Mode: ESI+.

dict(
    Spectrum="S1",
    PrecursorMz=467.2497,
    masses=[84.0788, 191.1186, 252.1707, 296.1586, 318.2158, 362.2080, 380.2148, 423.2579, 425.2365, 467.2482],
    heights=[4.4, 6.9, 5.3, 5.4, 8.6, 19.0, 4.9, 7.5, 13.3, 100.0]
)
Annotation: Mass differences fit C2H2O to 425.2365, CO2 to 423.2579. Fragment formulas: 425.2365 C20H33N4O6+, 423.2579 C21H35N4O5+. Best ion formula, uncertain: C22H35N4O7+. Confidence 0.58. RT = 2.5 min.
Candidates for C22H34N4O7 [M+H]+, with the chance of each: CC(=O)NC(CCCCN=c1ccn(CCCCC(NC(C)=O)C(=O)O)c(C)c1O)C(=O)O 0.23 | other 0.77

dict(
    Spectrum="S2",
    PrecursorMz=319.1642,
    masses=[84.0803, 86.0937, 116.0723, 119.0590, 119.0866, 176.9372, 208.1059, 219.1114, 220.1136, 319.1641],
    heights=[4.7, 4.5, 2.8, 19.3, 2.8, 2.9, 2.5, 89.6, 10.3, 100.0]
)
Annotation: Best ion formula, uncertain: C17H23N2O4+. The call may need more than this one scan. Confidence 0.67. RT = 2.6 min

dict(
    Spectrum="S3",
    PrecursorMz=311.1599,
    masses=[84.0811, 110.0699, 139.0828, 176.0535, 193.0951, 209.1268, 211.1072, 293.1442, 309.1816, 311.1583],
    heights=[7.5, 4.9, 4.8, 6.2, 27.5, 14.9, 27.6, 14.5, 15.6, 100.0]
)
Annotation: By mass alone: 84.0811 C5H10N+. Commonly read as 84.0811 (lysine or pipecolate immonium), though other structures fit. Formula: undetermined. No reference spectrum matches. RT = 2.6 min

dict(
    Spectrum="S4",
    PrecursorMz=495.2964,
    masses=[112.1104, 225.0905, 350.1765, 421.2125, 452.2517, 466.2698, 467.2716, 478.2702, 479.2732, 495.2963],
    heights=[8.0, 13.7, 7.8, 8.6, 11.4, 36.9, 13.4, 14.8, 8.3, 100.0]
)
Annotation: By mass alone: 112.1104 C7H14N+. Formula: undetermined. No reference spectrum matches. RT = 2.8 min

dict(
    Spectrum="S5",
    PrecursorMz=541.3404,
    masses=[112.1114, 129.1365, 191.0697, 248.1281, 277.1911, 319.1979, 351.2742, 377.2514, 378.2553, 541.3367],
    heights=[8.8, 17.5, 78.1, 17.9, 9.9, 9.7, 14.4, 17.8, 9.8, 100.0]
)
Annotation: C30H45N4O5+; most likely C30H44N4O5 as [M+H]+. No structure assigned. Confidence 0.85. RT = 2.9 min

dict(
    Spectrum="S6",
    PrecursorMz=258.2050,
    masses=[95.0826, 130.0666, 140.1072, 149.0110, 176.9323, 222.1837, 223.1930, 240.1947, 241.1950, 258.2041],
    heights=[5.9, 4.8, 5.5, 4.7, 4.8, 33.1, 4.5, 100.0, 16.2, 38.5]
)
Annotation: Mass differences fit 2 H2O to 222.1837. Candidate ion formulas, none certain: C14H28NO3+ (38% of fragment height). Top candidate: [M+H]+ of C14H27NO3. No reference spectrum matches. RT = 3.0 min

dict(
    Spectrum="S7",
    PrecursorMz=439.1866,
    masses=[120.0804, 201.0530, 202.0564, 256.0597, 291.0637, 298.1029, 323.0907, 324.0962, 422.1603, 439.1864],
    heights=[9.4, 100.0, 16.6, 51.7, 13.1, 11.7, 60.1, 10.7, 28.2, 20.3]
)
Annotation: Fragments: 256.0597 C14H10NO4+, 201.0530 C12H9O3+. C24H27N2O6+; most likely C24H26N2O6 as [M+H]+. No structure assigned. Confidence 0.83. RT = 3.3 min

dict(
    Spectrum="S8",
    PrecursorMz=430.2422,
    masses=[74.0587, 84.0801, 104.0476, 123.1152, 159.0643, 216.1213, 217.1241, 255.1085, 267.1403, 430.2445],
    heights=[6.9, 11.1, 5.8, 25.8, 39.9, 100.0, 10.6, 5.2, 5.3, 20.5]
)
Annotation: Likely COC(=O)CCC(=O)OCCN1C(C)(C)CC(OC(=O)CCC(=O)OC)CC1(C)C (C21H35NO8, [M+H]+). Confidence 0.76. RT = 3.4 min.
Candidates for C21H35NO8 [M+H]+, with the chance of each: COC(=O)CCC(=O)OCCN1C(C)(C)CC(OC(=O)CCC(=O)OC)CC1(C)C 0.76 | other 0.24

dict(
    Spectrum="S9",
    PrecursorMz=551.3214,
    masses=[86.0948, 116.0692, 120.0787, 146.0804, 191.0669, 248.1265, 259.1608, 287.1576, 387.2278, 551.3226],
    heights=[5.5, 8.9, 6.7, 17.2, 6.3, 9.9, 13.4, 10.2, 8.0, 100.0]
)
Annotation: By mass alone: 116.0692 C5H10NO2+, 86.0948 C5H12N+. Commonly read as 86.0948 (leucine or isoleucine immonium), though other structures fit. Formula: undetermined. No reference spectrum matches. RT = 3.5 min

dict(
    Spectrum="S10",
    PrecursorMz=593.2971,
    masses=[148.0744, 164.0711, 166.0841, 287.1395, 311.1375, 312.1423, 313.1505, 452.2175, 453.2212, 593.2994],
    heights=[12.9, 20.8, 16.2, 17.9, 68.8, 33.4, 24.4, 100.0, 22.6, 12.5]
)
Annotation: Peaks explained: 452.2175 C30H30NO3+, 313.1505 C18H21N2O3+, 287.1395 C21H19O+, 166.0841 C9H12NO2+. C32H41N4O7+; most likely C32H40N4O7 as [M+H]+. No structure assigned. Likely class: Tetrapyrroles and derivatives. Confidence 0.86. RT = 3.6 min

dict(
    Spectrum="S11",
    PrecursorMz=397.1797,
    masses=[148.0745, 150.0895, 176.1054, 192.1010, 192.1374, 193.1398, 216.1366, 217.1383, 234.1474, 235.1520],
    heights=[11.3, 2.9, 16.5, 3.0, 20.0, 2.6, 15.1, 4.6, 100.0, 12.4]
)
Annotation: Assigned ions: 234.1474 C14H20NO2+, 192.1374 C12H18NO+. Best ion formula, uncertain: C19H29N2O5S+. Confidence 0.56. RT = 3.6 min

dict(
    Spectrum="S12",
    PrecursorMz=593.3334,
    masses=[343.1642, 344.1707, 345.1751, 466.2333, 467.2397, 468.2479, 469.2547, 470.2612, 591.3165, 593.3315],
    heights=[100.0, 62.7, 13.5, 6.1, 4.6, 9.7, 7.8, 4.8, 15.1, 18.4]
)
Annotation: Fragments: 469.2547 C28H37O6+, 344.1707 C22H22N3O+. C33H45N4O6+; most likely C33H44N4O6 as [M+H]+. No structure assigned. Likely class: Tetrapyrroles and derivatives. Confidence 0.88. RT = 4.1 min.
Candidates for C33H44N4O6 [M+H]+, with the chance of each: CCC1=C(C)C(=O)NC1CC1=NC(=Cc2[nH]c(CC3NC(=O)C(CC)C3C)c(C)c2CCC(=O)O)C(CCC(=O)O)=C1C (in silico) 0.12 | CCC=C(C)C(Cc1[nH]c(C=C2N=C(CC3NC(=O)C(C)=C3CC)C(C)=C2CCC(=O)O)c(CCC(=O)O)c1C)NC=O 0.04 | other 0.84

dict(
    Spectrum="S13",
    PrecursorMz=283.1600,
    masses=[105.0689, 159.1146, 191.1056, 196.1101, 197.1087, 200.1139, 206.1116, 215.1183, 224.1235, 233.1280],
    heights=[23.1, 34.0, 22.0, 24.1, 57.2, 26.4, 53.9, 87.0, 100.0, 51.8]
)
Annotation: Formula: undetermined. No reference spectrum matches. RT = 4.8 min

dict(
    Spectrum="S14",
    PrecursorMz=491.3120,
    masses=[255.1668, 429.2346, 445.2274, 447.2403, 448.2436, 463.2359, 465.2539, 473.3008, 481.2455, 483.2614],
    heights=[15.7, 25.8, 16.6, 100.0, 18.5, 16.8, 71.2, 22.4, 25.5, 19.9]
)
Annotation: Mass differences fit H2O to 473.3008. Formula: undetermined. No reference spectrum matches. RT = 4.9 min

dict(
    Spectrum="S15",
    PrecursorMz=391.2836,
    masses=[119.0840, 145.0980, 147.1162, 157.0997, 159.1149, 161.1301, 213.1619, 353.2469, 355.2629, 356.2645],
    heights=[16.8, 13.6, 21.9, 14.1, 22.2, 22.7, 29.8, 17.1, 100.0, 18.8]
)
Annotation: Main product ions: 213.1619 C16H21+, 161.1301 C12H17+. C24H39O4+; most likely C24H38O4 as [M+H]+. No structure assigned. Likely class: Steroids and steroid derivatives. Confidence 0.77. RT = 5.2 min.
Candidates, with the chance of each: CC(CCC(=O)O)C1CCC2C3CC(=O)C4CC(O)CCC4(C)C3CCC12C as [M+H]+ 0.16 | 3beta,7beta-Dihydroxychol-5-en-24-oic Acid, CC(CCC(=O)O)C1CCC2C3C(O)C=C4CC(O)CCC4(C)C3CCC12C as [M+H]+ 0.06 | Muricholic acid, CC(CCC(=O)O)C1CCC2C3C(O)C(O)C4CC(O)CCC4(C)C3CCC12C as [M+H-H2O]+ 0.04 | 12alpha-hydroxy-3-oxo-5beta-cholan-24-oate, CC(CCC(=O)O)C1CCC2C3CCC4CC(=O)CCC4(C)C3CC(O)C12C as [M+H]+ 0.04 | other 0.70

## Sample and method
Organism or sample type: Mus musculus
MS platform: maXis
This injection: material: feces; time: day 5 of C21; genotype: TH-Cre; treatment: activating DREADD virus with C21
